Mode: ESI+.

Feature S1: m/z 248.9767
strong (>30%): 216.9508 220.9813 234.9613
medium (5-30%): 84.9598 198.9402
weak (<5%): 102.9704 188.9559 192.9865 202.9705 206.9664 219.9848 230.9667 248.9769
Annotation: Likely inorganic or metal-containing ion. Confidence 0.80. Observed at 1.8 min.

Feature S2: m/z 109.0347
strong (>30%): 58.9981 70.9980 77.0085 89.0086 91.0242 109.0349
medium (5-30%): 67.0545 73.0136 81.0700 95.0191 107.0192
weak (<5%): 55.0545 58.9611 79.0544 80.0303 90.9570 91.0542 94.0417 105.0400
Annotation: Probably not a sample metabolite as such: magnesium adduct ion, MgCH9O4+. Confidence 0.77. Observed at 1.8 min.

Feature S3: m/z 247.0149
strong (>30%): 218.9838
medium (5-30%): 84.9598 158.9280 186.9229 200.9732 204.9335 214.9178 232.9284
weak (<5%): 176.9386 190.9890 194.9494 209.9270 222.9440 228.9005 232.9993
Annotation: Likely inorganic or metal-containing ion. Confidence 0.80. Observed at 1.8 min.

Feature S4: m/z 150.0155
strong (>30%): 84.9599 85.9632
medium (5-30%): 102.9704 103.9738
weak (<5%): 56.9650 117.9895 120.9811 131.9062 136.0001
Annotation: Likely inorganic or metal-containing ion. Confidence 0.80. Observed at 1.8 min.

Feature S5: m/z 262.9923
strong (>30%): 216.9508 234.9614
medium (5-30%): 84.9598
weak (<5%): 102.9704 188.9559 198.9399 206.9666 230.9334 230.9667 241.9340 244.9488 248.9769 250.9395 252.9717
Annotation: Likely inorganic or metal-containing ion. Confidence 0.80. Observed at 1.8 min.

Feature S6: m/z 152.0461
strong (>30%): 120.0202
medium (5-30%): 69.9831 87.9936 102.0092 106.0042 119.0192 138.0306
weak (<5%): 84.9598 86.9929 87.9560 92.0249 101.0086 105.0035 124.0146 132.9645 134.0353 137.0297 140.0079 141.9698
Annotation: Ion C6H6N3O2+, likely [M+H]+ of C6H5N3O2; structure open. Confidence 0.90. Observed at 1.8 min.
Peak assignments: m/z 106.0042 C4N3O+ (C2H6O lost); m/z 138.0306 C5H4N3O2+ (CH2 lost)

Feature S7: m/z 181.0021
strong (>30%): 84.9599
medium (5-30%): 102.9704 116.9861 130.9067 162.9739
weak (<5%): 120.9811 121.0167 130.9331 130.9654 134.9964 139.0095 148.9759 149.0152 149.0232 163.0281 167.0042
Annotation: Likely inorganic or metal-containing ion. Confidence 0.80. Observed at 1.8 min.

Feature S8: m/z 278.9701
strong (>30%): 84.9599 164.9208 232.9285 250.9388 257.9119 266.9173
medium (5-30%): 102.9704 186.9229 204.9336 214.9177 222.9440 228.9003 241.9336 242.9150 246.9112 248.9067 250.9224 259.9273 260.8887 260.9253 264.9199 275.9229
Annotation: Likely inorganic or metal-containing ion. Confidence 0.80. Observed at 1.8 min.

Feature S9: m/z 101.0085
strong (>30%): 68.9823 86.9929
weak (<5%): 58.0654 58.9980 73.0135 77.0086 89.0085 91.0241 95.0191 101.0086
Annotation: Probably not a sample metabolite as such: magnesium adduct ion, MgC2H5O3+. Confidence 0.97. Observed at 1.8 min.

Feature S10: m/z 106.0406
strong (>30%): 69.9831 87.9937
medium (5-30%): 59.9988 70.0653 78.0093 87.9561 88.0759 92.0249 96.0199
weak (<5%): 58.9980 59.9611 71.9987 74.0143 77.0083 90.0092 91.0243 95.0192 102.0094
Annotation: Mass differences fit C2H4 to 78.0093. Small ions: 70.0653 C4H8N+. Observed at 1.8 min.

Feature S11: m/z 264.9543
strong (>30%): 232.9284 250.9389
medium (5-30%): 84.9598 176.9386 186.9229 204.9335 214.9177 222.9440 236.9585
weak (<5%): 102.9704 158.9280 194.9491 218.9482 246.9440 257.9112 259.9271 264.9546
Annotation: Likely inorganic or metal-containing ion. Confidence 0.80. Observed at 1.8 min.

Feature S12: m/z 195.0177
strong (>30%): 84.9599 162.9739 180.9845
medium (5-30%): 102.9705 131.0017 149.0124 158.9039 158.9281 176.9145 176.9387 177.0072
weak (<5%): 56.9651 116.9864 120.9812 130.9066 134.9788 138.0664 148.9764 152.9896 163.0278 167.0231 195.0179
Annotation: Likely inorganic or metal-containing ion. Confidence 0.80. Observed at 1.8 min.

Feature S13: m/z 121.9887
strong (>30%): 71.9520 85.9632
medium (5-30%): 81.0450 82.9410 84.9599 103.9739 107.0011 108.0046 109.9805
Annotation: Likely inorganic or metal-containing ion. Confidence 0.80. Observed at 1.8 min.

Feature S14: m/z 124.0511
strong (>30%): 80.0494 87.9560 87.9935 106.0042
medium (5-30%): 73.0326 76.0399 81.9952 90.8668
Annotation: Small ions: 80.0494 C5H6N+. Observed at 1.9 min.

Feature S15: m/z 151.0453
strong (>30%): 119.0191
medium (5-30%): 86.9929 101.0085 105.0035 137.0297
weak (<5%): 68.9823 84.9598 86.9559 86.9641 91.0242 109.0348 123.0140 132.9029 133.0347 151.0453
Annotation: Mass differences fit CH4O to 119.0191, C2H6O to 105.0035. Observed at 1.9 min.

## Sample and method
Mass spectrometer: Q Exactive HF
Material: river surface water
Setting: river, Luxembourg monitoring
Method: LC-HRMS Q Exactive HF, positive mode
Extract: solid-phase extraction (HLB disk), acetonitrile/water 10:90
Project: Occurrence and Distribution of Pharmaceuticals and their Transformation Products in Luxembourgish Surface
